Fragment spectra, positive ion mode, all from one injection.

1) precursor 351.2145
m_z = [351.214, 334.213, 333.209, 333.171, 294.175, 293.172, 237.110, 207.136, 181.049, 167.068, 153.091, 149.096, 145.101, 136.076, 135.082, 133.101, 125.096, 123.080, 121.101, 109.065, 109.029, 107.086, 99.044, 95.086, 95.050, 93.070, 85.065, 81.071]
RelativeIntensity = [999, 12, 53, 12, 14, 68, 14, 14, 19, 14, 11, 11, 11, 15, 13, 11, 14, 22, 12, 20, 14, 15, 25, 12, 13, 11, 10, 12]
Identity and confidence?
Ion C18H32NaO5+, likely [M+Na]+ of C18H32O5; structure open. A better scan would help confirm this. Observed at 2.9 min.
Annotated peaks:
85.065 C5H9O+
93.070 C7H9+
95.050 C6H7O+
95.086 C7H11+
99.044 C5H7O2+
107.086 C8H11+
109.029 C6H5O2+
109.065 C7H9O+
121.101 C9H13+
133.101 C10H13+
145.101 C11H13+
149.096 C10H13O+
153.091 C9H13O2+ (C9H19NaO3 lost)
167.068 C7H12NaO3+ (C11H20O2 lost)
207.136 C11H20NaO2+ (C7H12O3 lost)
237.110 C11H18NaO4+ (C7H14O lost)
293.172 C15H26NaO4+ (C3H6O lost)
351.214 precursor

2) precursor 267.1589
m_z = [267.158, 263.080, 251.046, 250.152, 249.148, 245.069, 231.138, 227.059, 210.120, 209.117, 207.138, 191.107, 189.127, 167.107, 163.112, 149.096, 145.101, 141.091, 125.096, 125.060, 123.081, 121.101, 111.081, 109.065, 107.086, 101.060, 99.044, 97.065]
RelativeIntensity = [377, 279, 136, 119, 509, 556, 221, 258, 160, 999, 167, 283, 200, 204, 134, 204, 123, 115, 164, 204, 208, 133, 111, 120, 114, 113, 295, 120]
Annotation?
Ion C15H23O4+, likely [M+H]+ of C15H22O4; structure open. Observed at 2.8 min.
Annotated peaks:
97.065 C6H9O+ (C9H14O3 lost)
99.044 C5H7O2+ (C10H16O2 lost)
101.060 C5H9O2+ (C10H14O2 lost)
107.086 C8H11+ (C7H12O4 lost)
109.065 C7H9O+ (C8H14O3 lost)
111.081 C7H11O+ (C8H12O3 lost)
121.101 C9H13+ (C6H10O4 lost)
125.060 C7H9O2+ (C8H14O2 lost)
141.091 C8H13O2+ (C7H10O2 lost)
145.101 C11H13+ (C4H10O4 lost)
149.096 C10H13O+ (C5H10O3 lost)
163.112 C11H15O+ (C4H8O3 lost)
167.107 C10H15O2+ (C5H8O2 lost)
189.127 C13H17O+ (C2H6O3 lost)
191.107 C12H15O2+ (C3H8O2 lost)
207.138 C13H19O2+ (C2H4O2 lost)
209.117 C12H17O3+ (C3H6O lost)
231.138 C15H19O2+ (2 H2O lost)
249.148 C15H21O3+ (H2O lost)
267.158 precursor

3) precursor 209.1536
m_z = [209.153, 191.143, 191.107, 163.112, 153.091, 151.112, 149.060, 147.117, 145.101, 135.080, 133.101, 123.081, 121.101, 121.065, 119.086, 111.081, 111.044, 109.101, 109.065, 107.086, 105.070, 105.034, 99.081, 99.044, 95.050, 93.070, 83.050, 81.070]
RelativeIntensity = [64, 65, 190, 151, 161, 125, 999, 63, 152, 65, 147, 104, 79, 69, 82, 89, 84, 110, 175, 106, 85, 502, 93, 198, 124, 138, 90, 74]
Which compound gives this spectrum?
Ion C13H21O2+, likely [M+H]+ of C13H20O2; structure open. Observed at 3.0 min.
Annotated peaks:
81.070 C6H9+ (C7H12O2 lost)
83.050 C5H7O+ (C8H14O lost)
93.070 C7H9+ (C6H12O2 lost)
95.050 C6H7O+ (C7H14O lost)
99.044 C5H7O2+ (C8H14 lost)
99.081 C6H11O+ (C7H10O lost)
105.034 C7H5O+ (C6H16O lost)
105.070 C8H9+ (C5H12O2 lost)
107.086 C8H11+ (C5H10O2 lost)
109.065 C7H9O+ (C6H12O lost)
109.101 C8H13+ (C5H8O2 lost)
111.044 C6H7O2+ (C7H14 lost)
111.081 C7H11O+ (C6H10O lost)
119.086 C9H11+ (C4H10O2 lost)
121.065 C8H9O+ (C5H12O lost)
121.101 C9H13+ (C4H8O2 lost)
133.101 C10H13+ (C3H8O2 lost)
145.101 C11H13+ (C2H8O2 lost)
147.117 C11H15+ (C2H6O2 lost)
151.112 C10H15O+ (C3H6O lost)
153.091 C9H13O2+ (C4H8 lost)
163.112 C11H15O+ (C2H6O lost)
191.143 C13H19O+ (H2O lost)
209.153 precursor
Ranked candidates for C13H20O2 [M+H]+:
0.14 CC(=O)C=CC12OC1(C)CCCC2(C)C
0.05 hydroxy-beta-ionone, CC(=O)C=CC1=C(C)CC(O)CC1(C)C
0.81 something else

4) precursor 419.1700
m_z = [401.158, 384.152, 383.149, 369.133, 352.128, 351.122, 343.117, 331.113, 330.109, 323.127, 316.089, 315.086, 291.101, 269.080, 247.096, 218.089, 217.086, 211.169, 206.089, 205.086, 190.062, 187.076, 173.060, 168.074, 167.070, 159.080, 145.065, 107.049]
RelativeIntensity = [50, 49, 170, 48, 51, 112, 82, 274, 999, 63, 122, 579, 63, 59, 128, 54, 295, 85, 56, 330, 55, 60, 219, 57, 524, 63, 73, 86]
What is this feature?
Likely syringaresinol, COc1cc(C2OCC3C(c4cc(OC)c(O)c(OC)c4)OCC23)cc(OC)c1O or a close isomer (C22H26O8, [M+H]+). Observed at 2.8 min.
Annotated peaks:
107.049 C7H7O+
145.065 C10H9O+
159.080 C11H11O+
167.070 C9H11O3+
173.060 C11H9O2+
187.076 C12H11O2+
205.086 C12H13O3+
217.086 C13H13O3+
247.096 C14H15O4+ (C8H12O4 lost)
269.080 C16H13O4+ (C6H14O4 lost)
291.101 C19H15O3+ (C3H12O5 lost)
315.086 C17H15O6+ (C5H12O2 lost)
323.127 C20H19O4+ (C2H8O4 lost)
330.109 C18H18O6+•
343.117 C19H19O6+ (C3H8O2 lost)
351.122 C21H19O5+ (CH8O3 lost)
369.133 C21H21O6+ (CH6O2 lost)
383.149 C22H23O6+ (2 H2O lost)
401.158 C22H25O7+ (H2O lost)
Ranked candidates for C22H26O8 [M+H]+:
0.44 syringaresinol, COc1cc(C2OCC3C(c4cc(OC)c(O)c(OC)c4)OCC23)cc(OC)c1O
0.56 something else

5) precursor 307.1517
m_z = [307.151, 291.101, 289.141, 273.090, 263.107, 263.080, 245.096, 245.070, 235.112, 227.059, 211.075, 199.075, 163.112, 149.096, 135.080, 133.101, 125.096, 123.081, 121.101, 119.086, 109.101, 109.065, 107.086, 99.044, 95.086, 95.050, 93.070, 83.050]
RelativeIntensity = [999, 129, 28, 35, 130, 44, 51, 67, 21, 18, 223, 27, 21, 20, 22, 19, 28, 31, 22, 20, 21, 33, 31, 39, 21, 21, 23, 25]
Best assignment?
Ion formula probably C15H24NaO5+. A better scan would help confirm this. Observed at 2.8 min.

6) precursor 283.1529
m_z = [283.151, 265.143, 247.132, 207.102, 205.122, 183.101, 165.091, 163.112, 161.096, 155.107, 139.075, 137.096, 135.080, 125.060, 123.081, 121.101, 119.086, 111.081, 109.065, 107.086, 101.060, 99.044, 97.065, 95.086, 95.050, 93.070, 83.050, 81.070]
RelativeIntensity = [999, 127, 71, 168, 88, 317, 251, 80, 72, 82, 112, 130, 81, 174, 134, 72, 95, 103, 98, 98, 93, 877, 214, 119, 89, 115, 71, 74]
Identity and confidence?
Neutral losses: H2O to 265.143, C6H10O4 to 137.096. Ranked ion formulas (unconfirmed): C15H23O5+ (score 0.87, explains 100%). Assuming C15H23O5+: peaks explained: 265.143 C15H21O4+, 247.132 C15H19O3+, 207.102 C12H15O3+, 205.122 C13H17O2+, 183.101 C10H15O3+, 165.091 C10H13O2+, 163.112 C11H15O+, 161.096 C11H13O+, 155.107 C9H15O2+, 139.075 C8H11O2+, 137.096 C9H13O+, 125.060 C7H9O2+, 121.101 C9H13+, 119.086 C9H11+, 111.081 C7H11O+, 109.065 C7H9O+, 107.086 C8H11+, 101.060 C5H9O2+, 99.044 C5H7O2+, 97.065 C6H9O+, 95.086 C7H11+, 95.050 C6H7O+, 93.070 C7H9+, 83.050 C5H7O+, 81.070 C6H9+. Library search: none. Observed at 2.7 min.

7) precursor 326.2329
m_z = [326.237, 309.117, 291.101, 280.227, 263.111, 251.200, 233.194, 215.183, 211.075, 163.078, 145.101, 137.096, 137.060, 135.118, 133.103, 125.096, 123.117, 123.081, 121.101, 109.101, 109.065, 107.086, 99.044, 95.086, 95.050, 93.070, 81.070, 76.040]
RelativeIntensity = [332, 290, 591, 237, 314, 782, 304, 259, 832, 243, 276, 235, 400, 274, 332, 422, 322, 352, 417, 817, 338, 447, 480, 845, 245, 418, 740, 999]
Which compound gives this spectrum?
Ion formula probably C18H32NO4+. A better scan would help confirm this. Observed at 2.8 min.
Annotated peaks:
76.040 C2H6NO2+
81.070 C6H9+
93.070 C7H9+
95.050 C6H7O+
95.086 C7H11+
99.044 C5H7O2+
107.086 C8H11+
109.065 C7H9O+
109.101 C8H13+
121.101 C9H13+
123.117 C9H15+
137.060 C8H9O2+ (C10H23NO2 lost)
137.096 C9H13O+ (C9H19NO3 lost)
145.101 C11H13+ (C7H19NO4 lost)
251.200 C16H27O2+ (C2H5NO2 lost)
280.227 C17H30NO2+ (CH2O2 lost)

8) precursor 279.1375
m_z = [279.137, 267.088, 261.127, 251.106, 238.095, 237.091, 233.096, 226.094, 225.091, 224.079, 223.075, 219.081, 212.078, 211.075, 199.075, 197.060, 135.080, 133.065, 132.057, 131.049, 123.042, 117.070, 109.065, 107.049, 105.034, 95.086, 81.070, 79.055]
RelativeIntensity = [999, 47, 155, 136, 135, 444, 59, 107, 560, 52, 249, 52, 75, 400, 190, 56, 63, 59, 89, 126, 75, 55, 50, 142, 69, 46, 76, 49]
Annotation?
Ion C19H19O2+, likely [M+H]+ of C19H18O2; structure open. Observed at 3.0 min.
Annotated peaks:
79.055 C6H7+
81.070 C6H9+ (C13H10O2 lost)
95.086 C7H11+ (C12H8O2 lost)
105.034 C7H5O+ (C12H14O lost)
107.049 C7H7O+ (C12H12O lost)
109.065 C7H9O+ (C12H10O lost)
117.070 C9H9+ (C10H10O2 lost)
131.049 C9H7O+ (C10H12O lost)
132.057 C9H8O+•
133.065 C9H9O+ (C10H10O lost)
197.060 C13H9O2+ (C6H10 lost)
199.075 C13H11O2+ (C6H8 lost)
211.075 C14H11O2+ (C5H8 lost)
219.081 C16H11O+ (C3H8O lost)
223.075 C15H11O2+ (C4H8 lost)
225.091 C15H13O2+ (C4H6 lost)
233.096 C17H13O+ (C2H6O lost)
237.091 C16H13O2+ (C3H6 lost)
251.106 C17H15O2+ (C2H4 lost)
261.127 C19H17O+ (H2O lost)
279.137 precursor
Ranked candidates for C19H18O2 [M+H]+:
0.21 Oc1ccc2cc1-c1cc(ccc1O)CCC=CC=CC2
0.08 Oc1ccc2cc1Oc1ccc(cc1)CCC=CC=CC2
0.71 something else

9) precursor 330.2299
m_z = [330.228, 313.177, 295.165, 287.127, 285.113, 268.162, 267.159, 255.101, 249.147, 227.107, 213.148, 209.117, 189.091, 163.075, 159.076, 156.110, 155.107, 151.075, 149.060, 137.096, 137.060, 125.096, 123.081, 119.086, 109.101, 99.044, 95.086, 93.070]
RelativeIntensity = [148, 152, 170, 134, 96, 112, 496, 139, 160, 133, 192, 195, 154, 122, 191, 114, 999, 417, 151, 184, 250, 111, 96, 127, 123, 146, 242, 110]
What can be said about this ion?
Small ions: 137.096 C9H13O+, 119.086 C9H11+, 109.101 C8H13+, 99.044 C5H7O2+, 95.086 C7H11+, 93.070 C7H9+. No confident formula. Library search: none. Observed at 2.8 min.

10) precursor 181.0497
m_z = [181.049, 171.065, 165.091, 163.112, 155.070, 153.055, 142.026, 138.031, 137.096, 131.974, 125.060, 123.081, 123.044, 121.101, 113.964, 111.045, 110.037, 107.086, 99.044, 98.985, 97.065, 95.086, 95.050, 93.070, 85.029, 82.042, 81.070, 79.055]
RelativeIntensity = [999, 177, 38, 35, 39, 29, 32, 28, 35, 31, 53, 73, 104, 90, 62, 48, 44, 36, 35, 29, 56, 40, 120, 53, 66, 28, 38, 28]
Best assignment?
The ion is C9H9O4+. Possibly formed in the source. Observed at 2.9 min.

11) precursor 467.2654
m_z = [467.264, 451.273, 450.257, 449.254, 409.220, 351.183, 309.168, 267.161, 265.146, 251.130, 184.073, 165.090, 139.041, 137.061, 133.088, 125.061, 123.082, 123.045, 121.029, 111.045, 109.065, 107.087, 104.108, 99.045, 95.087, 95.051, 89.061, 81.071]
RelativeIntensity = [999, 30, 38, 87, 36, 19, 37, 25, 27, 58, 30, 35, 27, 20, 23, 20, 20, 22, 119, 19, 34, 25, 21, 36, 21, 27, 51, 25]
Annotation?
Neutral losses: H2O to 449.254. Small ions: 109.065 C7H9O+, 99.045 C5H7O2+. No confident formula. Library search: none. Observed at 3.0 min.

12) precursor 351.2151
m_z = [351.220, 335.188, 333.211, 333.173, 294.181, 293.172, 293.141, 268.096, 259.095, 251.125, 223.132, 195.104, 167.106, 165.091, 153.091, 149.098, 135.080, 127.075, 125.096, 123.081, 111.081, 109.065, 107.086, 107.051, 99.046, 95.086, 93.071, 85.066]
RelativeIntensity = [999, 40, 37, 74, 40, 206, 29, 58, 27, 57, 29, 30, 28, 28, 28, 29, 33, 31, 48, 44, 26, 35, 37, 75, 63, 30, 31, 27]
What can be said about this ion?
Small ions: 127.075 C7H11O2+, 111.081 C7H11O+, 109.065 C7H9O+, 107.086 C8H11+, 95.086 C7H11+. No confident formula. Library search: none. Observed at 2.8 min.

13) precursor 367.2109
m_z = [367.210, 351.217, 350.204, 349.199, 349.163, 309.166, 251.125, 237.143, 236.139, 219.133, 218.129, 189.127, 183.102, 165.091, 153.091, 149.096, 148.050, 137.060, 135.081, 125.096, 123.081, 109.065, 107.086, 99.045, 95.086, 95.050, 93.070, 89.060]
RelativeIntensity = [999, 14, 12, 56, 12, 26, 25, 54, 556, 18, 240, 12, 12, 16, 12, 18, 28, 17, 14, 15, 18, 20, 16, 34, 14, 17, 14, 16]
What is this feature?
Tentatively delta14-9-PhytoF, CCC(O)C=CC(O)C1CC(O)C(CCCCCCCC(=O)O)O1 or a related isomer (C18H32O6, [M+Na]+). Observed at 2.7 min.
Annotated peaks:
99.045 C5H7O2+
251.125 C12H20NaO4+ (C6H12O2 lost)
349.199 C18H30NaO5+ (H2O lost)
367.210 precursor
Ranked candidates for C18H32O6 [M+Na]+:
0.14 delta14-9-PhytoF, CCC(O)C=CC(O)C1CC(O)C(CCCCCCCC(=O)O)O1
0.06 delta10-13-PhytoF, CCC1OC(C(O)C=CC(O)CCCCCCCC(=O)O)CC1O
0.06 delta14-10-PhytoF, CCC(O)C=CC1OC(C(O)CCCCCCCC(=O)O)CC1O
0.06 FA 18:2+4O, CCC(O)C1CC(O)C(C=CC(O)CCCCCCCC(=O)O)O1
0.05 CCC(O)C1CC(O)C(CC=CCC(O)CCCCCC(=O)O)O1
0.63 something else

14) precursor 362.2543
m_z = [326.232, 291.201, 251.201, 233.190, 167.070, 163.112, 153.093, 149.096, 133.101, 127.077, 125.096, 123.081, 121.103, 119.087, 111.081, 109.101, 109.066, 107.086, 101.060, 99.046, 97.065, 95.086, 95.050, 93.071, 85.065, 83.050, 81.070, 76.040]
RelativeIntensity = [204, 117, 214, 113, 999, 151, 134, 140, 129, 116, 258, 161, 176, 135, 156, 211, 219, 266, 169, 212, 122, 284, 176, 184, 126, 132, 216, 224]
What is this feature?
The ion is C18H36NO6+. A better scan would help confirm this. Observed at 3.1 min.
Annotated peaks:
81.070 C6H9+
83.050 C5H7O+
85.065 C5H9O+
95.050 C6H7O+
95.086 C7H11+
97.065 C6H9O+
101.060 C5H9O2+
107.086 C8H11+
109.101 C8H13+
111.081 C7H11O+
133.101 C10H13+
149.096 C10H13O+
163.112 C11H15O+ (C7H21NO5 lost)
167.070 C9H11O3+ (C9H25NO3 lost)
233.190 C16H25O+ (C2H11NO5 lost)
251.201 C16H27O2+ (C2H9NO4 lost)
326.232 C18H32NO4+ (2 H2O lost)

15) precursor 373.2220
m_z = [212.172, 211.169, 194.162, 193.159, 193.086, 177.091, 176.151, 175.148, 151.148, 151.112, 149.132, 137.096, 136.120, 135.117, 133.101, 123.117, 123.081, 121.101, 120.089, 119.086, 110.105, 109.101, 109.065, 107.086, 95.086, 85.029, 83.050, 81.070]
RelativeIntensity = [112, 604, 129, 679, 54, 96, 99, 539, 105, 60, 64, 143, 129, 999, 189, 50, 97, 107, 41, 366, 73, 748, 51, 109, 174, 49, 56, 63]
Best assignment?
Ion C19H33O7+, likely [M+H]+ of C19H32O7; structure open. Class: Fatty Acyls. Observed at 2.8 min.
Annotated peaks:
81.070 C6H9+
83.050 C5H7O+
85.029 C4H5O2+
95.086 C7H11+
107.086 C8H11+
109.065 C7H9O+
109.101 C8H13+
119.086 C9H11+
121.101 C9H13+
123.117 C9H15+
133.101 C10H13+
135.117 C10H15+
137.096 C9H13O+
149.132 C11H17+
151.112 C10H15O+
151.148 C11H19+
175.148 C13H19+ (C6H14O7 lost)
177.091 C11H13O2+ (C8H20O5 lost)
193.086 C11H13O3+ (C8H20O4 lost)
193.159 C13H21O+ (C6H12O6 lost)
211.169 C13H23O2+ (C6H10O5 lost)
Ranked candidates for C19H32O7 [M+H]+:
0.12 CC1=CC(=O)CC(C)(C)C1CCC(C)OC1OC(CO)C(O)C(O)C1O
0.88 something else

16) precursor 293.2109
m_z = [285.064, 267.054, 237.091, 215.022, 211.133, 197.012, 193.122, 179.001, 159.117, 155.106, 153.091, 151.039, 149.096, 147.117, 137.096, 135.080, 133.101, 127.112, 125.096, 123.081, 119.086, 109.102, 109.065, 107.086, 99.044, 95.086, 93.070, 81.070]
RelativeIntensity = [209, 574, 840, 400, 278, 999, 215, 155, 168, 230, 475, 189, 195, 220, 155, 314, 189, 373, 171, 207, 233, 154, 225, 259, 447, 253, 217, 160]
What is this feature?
Ion C18H29O3+, likely [M+H]+ of C18H28O3; structure open. Observed at 3.0 min.
Annotated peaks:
81.070 C6H9+
93.070 C7H9+
95.086 C7H11+ (C11H18O3 lost)
99.044 C5H7O2+ (C13H22O lost)
107.086 C8H11+ (C10H18O3 lost)
109.065 C7H9O+ (C11H20O2 lost)
109.102 C8H13+ (C10H16O3 lost)
119.086 C9H11+ (C9H18O3 lost)
127.112 C8H15O+ (C10H14O2 lost)
133.101 C10H13+ (C8H16O3 lost)
137.096 C9H13O+ (C9H16O2 lost)
147.117 C11H15+ (C7H14O3 lost)
149.096 C10H13O+ (C8H16O2 lost)
151.039 C8H7O3+ (C10H22 lost)
153.091 C9H13O2+ (C9H16O lost)
155.106 C9H15O2+ (C9H14O lost)
159.117 C12H15+ (C6H14O3 lost)
193.122 C12H17O2+ (C6H12O lost)
211.133 C12H19O3+ (C6H10 lost)

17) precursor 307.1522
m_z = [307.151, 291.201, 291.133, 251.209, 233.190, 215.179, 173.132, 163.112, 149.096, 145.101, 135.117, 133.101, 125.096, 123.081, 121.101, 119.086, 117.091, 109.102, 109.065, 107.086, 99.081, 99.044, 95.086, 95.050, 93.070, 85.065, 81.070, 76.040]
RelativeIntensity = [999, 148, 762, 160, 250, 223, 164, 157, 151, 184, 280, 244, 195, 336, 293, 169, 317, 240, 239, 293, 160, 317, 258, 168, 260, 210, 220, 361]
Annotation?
Ion C15H24NaO5+, likely [M+Na]+ of C15H24O5; structure open. A better scan would help confirm this. Observed at 2.9 min.
Annotated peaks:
81.070 C6H9+
85.065 C5H9O+
93.070 C7H9+
95.050 C6H7O+
95.086 C7H11+
99.044 C5H7O2+
99.081 C6H11O+
107.086 C8H11+
109.065 C7H9O+ (C8H15NaO4 lost)
109.102 C8H13+ (C7H11NaO5 lost)
117.091 C6H13O2+ (C9H11NaO3 lost)
119.086 C9H11+ (C6H13NaO5 lost)
121.101 C9H13+ (C6H11NaO5 lost)
133.101 C10H13+ (C5H11NaO5 lost)
135.117 C10H15+ (C5H9NaO5 lost)
145.101 C11H13+ (C4H11NaO5 lost)
149.096 C10H13O+ (C5H11NaO4 lost)
163.112 C11H15O+ (C4H9NaO4 lost)
173.132 C13H17+ (C2H7NaO5 lost)
307.151 precursor

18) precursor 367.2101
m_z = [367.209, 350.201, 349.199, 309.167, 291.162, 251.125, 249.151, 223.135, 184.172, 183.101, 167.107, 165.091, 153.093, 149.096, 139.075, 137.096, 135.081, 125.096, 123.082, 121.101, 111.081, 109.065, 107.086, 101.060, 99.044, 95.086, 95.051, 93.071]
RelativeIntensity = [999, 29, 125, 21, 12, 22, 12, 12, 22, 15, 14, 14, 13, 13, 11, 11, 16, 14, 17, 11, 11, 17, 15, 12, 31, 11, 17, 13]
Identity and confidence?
Small ions: 149.096 C10H13O+, 137.096 C9H13O+, 121.101 C9H13+, 111.081 C7H11O+, 109.065 C7H9O+, 107.086 C8H11+, 101.060 C5H9O2+, 99.044 C5H7O2+, 95.086 C7H11+. No confident formula. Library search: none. Observed at 2.9 min.

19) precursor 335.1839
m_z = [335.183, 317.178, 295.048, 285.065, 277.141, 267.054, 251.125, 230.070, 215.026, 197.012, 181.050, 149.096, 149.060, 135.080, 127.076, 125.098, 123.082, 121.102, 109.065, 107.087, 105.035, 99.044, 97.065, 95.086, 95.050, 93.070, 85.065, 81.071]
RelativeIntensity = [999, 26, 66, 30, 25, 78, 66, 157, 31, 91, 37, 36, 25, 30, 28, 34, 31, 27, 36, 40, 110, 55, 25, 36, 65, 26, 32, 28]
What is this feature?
Ion formula probably C17H28NaO5+. A better scan would help confirm this. Observed at 3.0 min.

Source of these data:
Listed for the study as a whole: Homo sapiens, environmental samples
Instrument: Orbitrap (Q-Exactive)
Study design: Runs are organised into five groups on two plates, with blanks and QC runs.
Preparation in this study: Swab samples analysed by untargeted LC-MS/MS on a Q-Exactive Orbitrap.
Material: swab
Repository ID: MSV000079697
